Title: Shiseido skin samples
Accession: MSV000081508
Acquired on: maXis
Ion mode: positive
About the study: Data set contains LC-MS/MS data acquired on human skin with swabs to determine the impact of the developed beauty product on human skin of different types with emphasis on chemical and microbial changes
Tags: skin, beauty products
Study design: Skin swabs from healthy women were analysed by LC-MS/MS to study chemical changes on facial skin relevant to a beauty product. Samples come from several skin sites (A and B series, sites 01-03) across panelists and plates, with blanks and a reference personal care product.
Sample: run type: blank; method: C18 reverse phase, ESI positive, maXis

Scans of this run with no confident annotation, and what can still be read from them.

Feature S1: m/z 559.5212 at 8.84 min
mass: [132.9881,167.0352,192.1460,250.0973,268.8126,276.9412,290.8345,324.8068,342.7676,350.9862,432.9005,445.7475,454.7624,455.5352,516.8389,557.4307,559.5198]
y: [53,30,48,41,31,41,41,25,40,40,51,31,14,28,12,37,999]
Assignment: The ion is C34H68N2NaO2+. This ion alone may not settle the call.

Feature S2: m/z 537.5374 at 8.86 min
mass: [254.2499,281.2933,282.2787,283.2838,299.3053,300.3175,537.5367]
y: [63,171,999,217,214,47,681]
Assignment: Tentatively N-[2-(hexadecanoylamino)ethyl]hexadecanamide, CCCCCCCCCCCCCCCC(=O)NCCNC(=O)CCCCCCCCCCCCCCC or a related isomer (C34H68N2O2, [M+H]+). Estimated probability 0.66.
Chance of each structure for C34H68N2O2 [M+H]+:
- N-[2-(hexadecanoylamino)ethyl]hexadecanamide, CCCCCCCCCCCCCCCC(=O)NCCNC(=O)CCCCCCCCCCCCCCC: 0.66
- not listed: 0.34

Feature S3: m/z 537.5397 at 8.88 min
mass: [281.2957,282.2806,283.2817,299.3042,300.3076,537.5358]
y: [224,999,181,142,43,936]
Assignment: Tentatively N-[2-(hexadecanoylamino)ethyl]hexadecanamide, CCCCCCCCCCCCCCCC(=O)NCCNC(=O)CCCCCCCCCCCCCCC or a related isomer (C34H68N2O2, [M+H]+). Estimated probability 0.68.
Chance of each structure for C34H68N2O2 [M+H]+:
- N-[2-(hexadecanoylamino)ethyl]hexadecanamide, CCCCCCCCCCCCCCCC(=O)NCCNC(=O)CCCCCCCCCCCCCCC: 0.68
- not listed: 0.32

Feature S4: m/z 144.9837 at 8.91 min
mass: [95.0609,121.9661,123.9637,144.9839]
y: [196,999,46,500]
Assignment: Ion formula probably C5H2N2NaS+. Much of the strong signal is not assigned to this ion.

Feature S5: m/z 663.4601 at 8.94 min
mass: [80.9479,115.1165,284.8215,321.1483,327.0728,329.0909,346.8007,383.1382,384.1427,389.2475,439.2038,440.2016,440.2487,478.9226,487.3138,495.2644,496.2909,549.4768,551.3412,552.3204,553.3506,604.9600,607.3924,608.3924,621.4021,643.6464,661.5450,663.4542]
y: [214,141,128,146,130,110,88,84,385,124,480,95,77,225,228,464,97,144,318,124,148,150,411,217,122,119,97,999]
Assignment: The ion is C42H64O4P+. This scan alone may not settle the call.

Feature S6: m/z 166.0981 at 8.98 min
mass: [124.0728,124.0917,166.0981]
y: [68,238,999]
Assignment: The ion is C8H12N3O+. This scan alone may not settle the call.

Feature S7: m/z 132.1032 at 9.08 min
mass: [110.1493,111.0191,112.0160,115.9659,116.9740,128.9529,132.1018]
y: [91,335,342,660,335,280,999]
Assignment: Ion formula probably C6H14NO2+. This scan alone may not settle the call. Much of the strong signal is not assigned to this ion.

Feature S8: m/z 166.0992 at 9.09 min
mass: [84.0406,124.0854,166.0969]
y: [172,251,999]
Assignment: Likely formula C8H11N3O ([M+H]+, ion C8H12N3O+). This scan alone may not settle the call. Estimated probability 0.74.
Chance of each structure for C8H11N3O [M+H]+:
- N-(2,4-diaminophenyl)acetamide, CC(=O)Nc1ccc(N)cc1N: 0.04
- CC(=O)Nc1ccc(C)c(N)n1 (in silico): 0.03
- CC(=O)Nc1nc(N)ccc1C (in silico): 0.03
- CC(=O)Nc1cc(C)cc(N)n1 (in silico): 0.03
- not listed: 0.87

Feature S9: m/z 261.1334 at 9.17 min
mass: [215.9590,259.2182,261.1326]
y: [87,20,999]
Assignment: Ion formula probably C10H22NaO6+. This ion alone may not settle the call.

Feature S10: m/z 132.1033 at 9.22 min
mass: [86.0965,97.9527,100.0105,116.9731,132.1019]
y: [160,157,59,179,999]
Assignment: Ion formula probably C6H14NO2+.

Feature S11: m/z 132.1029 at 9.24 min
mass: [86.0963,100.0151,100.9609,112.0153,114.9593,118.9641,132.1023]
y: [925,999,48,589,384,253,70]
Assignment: The ion is C6H14NO2+. This scan alone may not settle the call. Much of the strong signal is not assigned to this ion.

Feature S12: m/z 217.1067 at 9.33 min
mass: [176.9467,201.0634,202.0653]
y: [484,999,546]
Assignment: Likely inorganic or metal-containing ion. This scan alone may not settle the call. Estimated probability 0.66.

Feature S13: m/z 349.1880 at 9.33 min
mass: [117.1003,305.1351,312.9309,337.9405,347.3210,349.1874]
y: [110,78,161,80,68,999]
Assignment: Ion formula probably C18H23F2N4O+. This scan alone may not settle the call.

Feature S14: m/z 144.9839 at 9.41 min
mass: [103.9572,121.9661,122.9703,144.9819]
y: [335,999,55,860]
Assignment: Ion formula probably C5H2N2NaS+. This scan alone may not settle the call. Much of the strong signal is not assigned to this ion.

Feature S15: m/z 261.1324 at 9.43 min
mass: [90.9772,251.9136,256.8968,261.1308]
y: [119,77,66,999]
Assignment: Ion formula probably C10H22NaO6+. This ion alone may not settle the call.
